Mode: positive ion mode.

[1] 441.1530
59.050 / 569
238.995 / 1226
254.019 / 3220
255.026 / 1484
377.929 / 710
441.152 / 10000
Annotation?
C22H26NaO8+; most likely C22H26O8 as [M+Na]+. No structure assigned. Class: Coumarins and derivatives. RT = 565 s.
Structure candidates for C22H26O8 [M+Na]+, most likely first: Byakangelicinn 2'-(3-methylbutanoate), COc1c2ccoc2c(OCC(OC(=O)CC(C)C)C(C)(C)O)c2oc(=O)ccc12 0.30 | none of these 0.70

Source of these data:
Acquired on: Q-Exactive plus
Run type: standard
Dose: concentration level 3
Method: MS1 resolution 17K, TOP8
Material: NIH standard mixture
Project: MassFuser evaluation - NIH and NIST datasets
Keywords: MassFuser, Q-Exactive, Standard mixture, Matrix
